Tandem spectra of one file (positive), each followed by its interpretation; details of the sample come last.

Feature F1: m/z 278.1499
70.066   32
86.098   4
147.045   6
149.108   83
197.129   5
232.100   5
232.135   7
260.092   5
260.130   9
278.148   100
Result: Mass differences fit C5H7NO3 to 149.108. Ranked ion formulas (unconfirmed): C14H20N3O3+ 0.87. The first would be C14H19N3O3 as [M+H]+. Assuming C14H20N3O3+: fragments: 197.129 C10H17N2O2+, 149.108 C9H13N2+, 147.045 C9H7O2+, 86.098 C5H12N+, 70.066 C4H8N+. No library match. Eluted at 428 s.

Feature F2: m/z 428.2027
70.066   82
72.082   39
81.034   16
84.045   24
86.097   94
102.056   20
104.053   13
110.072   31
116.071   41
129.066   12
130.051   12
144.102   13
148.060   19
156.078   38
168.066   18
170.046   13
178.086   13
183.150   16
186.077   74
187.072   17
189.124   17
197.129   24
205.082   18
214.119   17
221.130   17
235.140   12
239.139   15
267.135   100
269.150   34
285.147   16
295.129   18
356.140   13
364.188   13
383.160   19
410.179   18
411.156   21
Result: Mass differences fit CH2O2 + H2O to 364.188. Low-mass fragments fit 170.046 C7H8NO4+, 168.066 C8H10NO3+, 156.078 C6H10N3O2+, 130.051 C5H8NO3+, 129.066 C5H9N2O2+, 116.071 C5H10NO2+, 110.072 C5H8N3+, 102.056 C4H8NO2+, 86.097 C5H12N+, 84.045 C4H6NO+, 81.034 C5H5O+, 72.082 C4H10N+, 70.066 C4H8N+. Ranked ion formulas (unconfirmed): C19H30N3O8+ 0.36. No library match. Eluted at 429 s.

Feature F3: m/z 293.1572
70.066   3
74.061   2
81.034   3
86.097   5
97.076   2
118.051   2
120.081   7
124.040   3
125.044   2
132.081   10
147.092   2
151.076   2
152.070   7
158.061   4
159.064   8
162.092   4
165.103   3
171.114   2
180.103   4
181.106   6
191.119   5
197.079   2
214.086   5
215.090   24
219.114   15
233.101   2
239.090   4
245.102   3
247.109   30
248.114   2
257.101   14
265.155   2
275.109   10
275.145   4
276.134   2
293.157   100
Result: Low-mass fragments fit 171.114 C8H15N2O2+, 124.040 C6H6NO2+, 120.081 C8H10N+, 118.051 C4H8NO3+, 97.076 C5H9N2+, 86.097 C5H12N+, 81.034 C5H5O+, 74.061 C3H8NO+, 70.066 C4H8N+. No confident formula. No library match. Eluted at 429 s.

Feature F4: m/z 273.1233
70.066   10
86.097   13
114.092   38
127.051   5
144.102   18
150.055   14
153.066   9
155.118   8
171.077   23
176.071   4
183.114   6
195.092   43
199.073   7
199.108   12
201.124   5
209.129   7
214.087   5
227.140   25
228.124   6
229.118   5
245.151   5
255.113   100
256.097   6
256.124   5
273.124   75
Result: Ion C15H17N2O3+, likely [M+H]+ of C15H16N2O3; structure open. Eluted at 431 s.

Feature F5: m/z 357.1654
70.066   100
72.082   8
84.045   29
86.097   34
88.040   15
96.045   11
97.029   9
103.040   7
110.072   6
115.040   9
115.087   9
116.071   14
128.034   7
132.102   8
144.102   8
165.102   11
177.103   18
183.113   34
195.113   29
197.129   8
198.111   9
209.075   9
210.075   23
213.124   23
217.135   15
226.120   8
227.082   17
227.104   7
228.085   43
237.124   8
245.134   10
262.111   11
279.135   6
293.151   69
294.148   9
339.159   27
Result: Mass differences fit CH2O2 + H2O to 293.151, C6H10O5 to 195.113, C6H12O6 to 177.103. Low-mass fragments fit 144.102 C7H14NO2+, 128.034 C5H6NO3+, 116.071 C5H10NO2+, 115.087 C5H11N2O+, 115.040 C5H7O3+, 110.072 C5H8N3+, 103.040 C4H7O3+, 97.029 C5H5O2+, 96.045 C5H6NO+, 88.040 C3H6NO2+, 86.097 C5H12N+, 84.045 C4H6NO+, 72.082 C4H10N+, 70.066 C4H8N+. No confident formula. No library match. Eluted at 432 s.

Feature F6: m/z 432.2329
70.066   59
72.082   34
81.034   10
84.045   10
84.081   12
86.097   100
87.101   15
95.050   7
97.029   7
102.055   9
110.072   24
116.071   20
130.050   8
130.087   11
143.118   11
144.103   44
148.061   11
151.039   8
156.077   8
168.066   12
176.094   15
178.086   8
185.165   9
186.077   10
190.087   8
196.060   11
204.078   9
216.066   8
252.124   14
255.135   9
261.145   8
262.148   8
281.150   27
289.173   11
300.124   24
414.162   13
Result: Low-mass fragments fit 168.066 C8H10NO3+, 144.103 C7H14NO2+, 130.087 C6H12NO2+, 130.050 C5H8NO3+, 116.071 C5H10NO2+, 110.072 C5H8N3+, 102.055 C4H8NO2+, 97.029 C5H5O2+, 95.050 C6H7O+, 86.097 C5H12N+, 84.081 C5H10N+, 84.045 C4H6NO+, 81.034 C5H5O+, 72.082 C4H10N+, 70.066 C4H8N+. No confident formula. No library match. Eluted at 433 s.

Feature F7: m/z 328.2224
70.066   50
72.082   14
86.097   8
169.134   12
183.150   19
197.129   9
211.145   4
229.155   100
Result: [M+H]+ of C16H29N3O4; a weak lead is Diprotin B, CC(C)CC(NC(=O)C1CCCN1C(=O)C(N)C(C)C)C(=O)O or something close to it. Eluted at 433 s.
Ranked candidates for C16H29N3O4 [M+H]+: Diprotin B, CC(C)CC(NC(=O)C1CCCN1C(=O)C(N)C(C)C)C(=O)O 0.30 | CCC(C)C(NC(=O)C1CCCN1C(=O)C(N)C(C)C)C(=O)O 0.11 | not listed 0.59
Peak assignments: 229.155: C11H21N2O3+ (C5H9NO lost) | 211.145: C11H19N2O2+ (C5H11NO2 lost) | 197.129: C10H17N2O2+ (C6H13NO2 lost) | 183.150: C10H19N2O+ (C6H11NO3 lost) | 169.134: C9H17N2O+ (C7H13NO3 lost) | 86.097: C5H12N+ | 72.082: C4H10N+ | 70.066: C4H8N+

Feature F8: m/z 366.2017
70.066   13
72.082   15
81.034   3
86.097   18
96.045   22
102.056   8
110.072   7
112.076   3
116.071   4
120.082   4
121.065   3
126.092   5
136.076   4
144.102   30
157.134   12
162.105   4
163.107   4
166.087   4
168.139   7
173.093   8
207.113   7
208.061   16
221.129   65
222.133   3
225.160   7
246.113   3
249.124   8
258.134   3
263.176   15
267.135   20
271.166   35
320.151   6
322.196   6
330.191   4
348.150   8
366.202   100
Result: Low-mass fragments fit 173.093 C7H13N2O3+, 168.139 C10H18NO+, 157.134 C8H17N2O+, 144.102 C7H14NO2+, 126.092 C7H12NO+, 120.082 C8H10N+, 116.071 C5H10NO2+, 112.076 C6H10NO+, 110.072 C5H8N3+, 102.056 C4H8NO2+, 96.045 C5H6NO+, 86.097 C5H12N+, 81.034 C5H5O+, 72.082 C4H10N+, 70.066 C4H8N+. Ranked ion formulas (unconfirmed): C18H28N3O5+ 0.32. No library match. Eluted at 433 s.

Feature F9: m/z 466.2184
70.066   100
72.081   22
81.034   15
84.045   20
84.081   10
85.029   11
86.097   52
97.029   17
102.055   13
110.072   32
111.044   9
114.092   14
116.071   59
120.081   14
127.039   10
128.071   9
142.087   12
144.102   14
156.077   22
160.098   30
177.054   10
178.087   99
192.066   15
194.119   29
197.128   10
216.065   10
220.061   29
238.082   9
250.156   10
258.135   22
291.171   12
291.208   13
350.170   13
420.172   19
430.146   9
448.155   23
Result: Low-mass fragments fit 160.098 C7H14NO3+, 156.077 C6H10N3O2+, 142.087 C7H12NO2+, 128.071 C6H10NO2+, 120.081 C8H10N+, 116.071 C5H10NO2+, 114.092 C6H12NO+, 111.044 C6H7O2+, 110.072 C5H8N3+, 102.055 C4H8NO2+, 97.029 C5H5O2+, 86.097 C5H12N+, 85.029 C4H5O2+, 84.081 C5H10N+, 84.045 C4H6NO+, 81.034 C5H5O+, 72.081 C4H10N+, 70.066 C4H8N+. Ranked ion formulas (unconfirmed): C22H32N3O8+ 0.49. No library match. Eluted at 433 s.

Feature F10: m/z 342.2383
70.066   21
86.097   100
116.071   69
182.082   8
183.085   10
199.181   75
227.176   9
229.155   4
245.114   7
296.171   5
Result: [M+H]+ of C17H31N3O4; a weak lead is Ile-Ile-Pro, CCC(C)C(N)C(=O)NC(C(=O)N1CCCC1C(=O)O)C(C)CC or something close to it. Eluted at 434 s.
Ranked candidates for C17H31N3O4 [M+H]+: Ile-Ile-Pro, CCC(C)C(N)C(=O)NC(C(=O)N1CCCC1C(=O)O)C(C)CC 0.25 | Ile-Leu-Pro, CCC(C)C(N)C(=O)NC(CC(C)C)C(=O)N1CCCC1C(=O)O 0.08 | Leu-Ile-Pro, CCC(C)C(NC(=O)C(N)CC(C)C)C(=O)N1CCCC1C(=O)O 0.05 | Leu-Leu-Pro, CC(C)CC(N)C(=O)NC(CC(C)C)C(=O)N1CCCC1C(=O)O 0.05 | not listed 0.57
Peak assignments: 229.155: C11H21N2O3+ (C6H11NO lost) | 227.176: C12H23N2O2+ (C5H9NO2 lost) | 199.181: C11H23N2O+ (C6H9NO3 lost) | 182.082: C9H12NO3+ (C8H20N2O lost) | 116.071: C5H10NO2+ | 86.097: C5H12N+ | 70.066: C4H8N+

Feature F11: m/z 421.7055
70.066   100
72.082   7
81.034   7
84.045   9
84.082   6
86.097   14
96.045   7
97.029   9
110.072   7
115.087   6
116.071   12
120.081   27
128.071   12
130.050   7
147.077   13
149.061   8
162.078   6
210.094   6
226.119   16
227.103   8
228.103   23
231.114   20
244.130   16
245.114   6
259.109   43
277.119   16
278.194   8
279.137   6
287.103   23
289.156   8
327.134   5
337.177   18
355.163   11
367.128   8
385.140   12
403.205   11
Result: Low-mass fragments fit 162.078 C7H8N5+, 147.077 C5H11N2O3+, 130.050 C5H8NO3+, 128.071 C6H10NO2+, 120.081 C8H10N+, 116.071 C5H10NO2+, 115.087 C5H11N2O+, 110.072 C5H8N3+, 97.029 C5H5O2+, 96.045 C5H6NO+, 86.097 C5H12N+, 84.082 C5H10N+, 84.045 C4H6NO+, 81.034 C5H5O+, 72.082 C4H10N+, 70.066 C4H8N+. No confident formula. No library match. Eluted at 434 s.

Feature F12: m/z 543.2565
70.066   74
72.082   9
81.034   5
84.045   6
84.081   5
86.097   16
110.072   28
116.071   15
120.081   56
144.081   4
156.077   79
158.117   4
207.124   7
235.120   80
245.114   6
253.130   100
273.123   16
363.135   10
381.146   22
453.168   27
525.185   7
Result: Low-mass fragments fit 156.077 C6H10N3O2+, 120.081 C8H10N+, 116.071 C5H10NO2+, 110.072 C5H8N3+, 86.097 C5H12N+, 84.081 C5H10N+, 84.045 C4H6NO+, 81.034 C5H5O+, 72.082 C4H10N+, 70.066 C4H8N+. No confident formula. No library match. Eluted at 434 s.

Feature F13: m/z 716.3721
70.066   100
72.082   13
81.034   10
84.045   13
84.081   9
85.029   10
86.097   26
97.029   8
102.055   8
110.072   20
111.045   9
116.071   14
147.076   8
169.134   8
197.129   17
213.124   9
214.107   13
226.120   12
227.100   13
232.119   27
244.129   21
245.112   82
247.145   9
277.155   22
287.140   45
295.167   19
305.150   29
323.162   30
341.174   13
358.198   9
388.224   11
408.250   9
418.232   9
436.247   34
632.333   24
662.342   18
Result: Mass differences fit 3 H2O to 662.342. Low-mass fragments fit 116.071 C5H10NO2+, 111.045 C6H7O2+, 110.072 C5H8N3+, 102.055 C4H8NO2+, 97.029 C5H5O2+, 86.097 C5H12N+, 85.029 C4H5O2+, 84.081 C5H10N+, 84.045 C4H6NO+, 81.034 C5H5O+, 72.082 C4H10N+, 70.066 C4H8N+. No confident formula. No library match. Eluted at 434 s.

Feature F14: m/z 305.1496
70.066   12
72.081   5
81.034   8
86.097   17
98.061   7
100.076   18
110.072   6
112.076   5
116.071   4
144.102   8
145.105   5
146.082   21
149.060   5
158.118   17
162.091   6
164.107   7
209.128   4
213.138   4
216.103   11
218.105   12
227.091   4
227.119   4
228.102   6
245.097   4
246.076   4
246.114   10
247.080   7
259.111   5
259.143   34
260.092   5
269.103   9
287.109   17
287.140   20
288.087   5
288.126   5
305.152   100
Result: Best ion formula, uncertain: C16H21N2O4+. Eluted at 434 s.
Peak assignments: 305.152: precursor | 287.140: C16H19N2O3+ (H2O lost) | 260.092: C14H14NO4+ (C2H7N lost) | 246.114: C14H16NO3+ (C2H5NO lost) | 246.076: C13H12NO4+ (C3H9N lost) | 228.102: C14H14NO2+ (C2H7NO2 lost) | 227.119: C14H15N2O+ (C2H6O3 lost) | 218.105: C12H14N2O2+• | 216.103: C13H14NO2+ (C3H7NO2 lost) | 164.107: C10H14NO+ (C6H7NO3 lost) | 162.091: C10H12NO+ (C6H9NO3 lost) | 158.118: C8H16NO2+ (C8H5NO2 lost) | 149.060: C9H9O2+ (C7H12N2O2 lost) | 146.082: C6H12NO3+ (C10H9NO lost) | 144.102: C7H14NO2+ (C9H7NO2 lost) | 116.071: C5H10NO2+ (C11H11NO2 lost) | 112.076: C6H10NO+ (C10H11NO3 lost) | 100.076: C5H10NO+ | 98.061: C5H8NO+ | 86.097: C5H12N+ | 81.034: C5H5O+ | 72.081: C4H10N+ | 70.066: C4H8N+

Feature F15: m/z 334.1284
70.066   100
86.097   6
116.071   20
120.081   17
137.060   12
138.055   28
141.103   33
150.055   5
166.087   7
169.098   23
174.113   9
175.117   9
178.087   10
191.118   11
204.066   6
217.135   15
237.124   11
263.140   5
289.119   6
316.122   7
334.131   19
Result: Low-mass fragments fit 169.098 C8H13N2O2+, 141.103 C7H13N2O+, 138.055 C7H8NO2+, 120.081 C8H10N+, 116.071 C5H10NO2+, 86.097 C5H12N+, 70.066 C4H8N+. No confident formula. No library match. Eluted at 434 s.

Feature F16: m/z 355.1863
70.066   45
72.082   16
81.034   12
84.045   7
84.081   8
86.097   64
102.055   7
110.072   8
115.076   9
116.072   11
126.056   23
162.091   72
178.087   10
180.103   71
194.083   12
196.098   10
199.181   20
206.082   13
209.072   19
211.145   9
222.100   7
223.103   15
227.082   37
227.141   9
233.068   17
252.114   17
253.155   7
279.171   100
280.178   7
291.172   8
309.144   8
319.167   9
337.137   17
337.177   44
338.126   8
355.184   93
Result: Mass differences fit H2O to 337.177. Low-mass fragments fit 126.056 C6H8NO2+, 116.072 C5H10NO2+, 115.076 C6H11O2+, 110.072 C5H8N3+, 102.055 C4H8NO2+, 86.097 C5H12N+, 84.081 C5H10N+, 84.045 C4H6NO+, 81.034 C5H5O+, 72.082 C4H10N+, 70.066 C4H8N+. No confident formula. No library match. Eluted at 434 s.

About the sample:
Source given for the study: cereal vinegar sediment (food)
Instrument: Q Exactive HF-X
Preparation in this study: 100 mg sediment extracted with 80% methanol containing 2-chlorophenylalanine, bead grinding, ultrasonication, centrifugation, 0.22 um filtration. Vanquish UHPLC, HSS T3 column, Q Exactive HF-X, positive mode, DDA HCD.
This injection: extract: 80% methanol; method: positive mode, HSS T3, Q Exactive HF-X; material: cereal vinegar sediment
Title: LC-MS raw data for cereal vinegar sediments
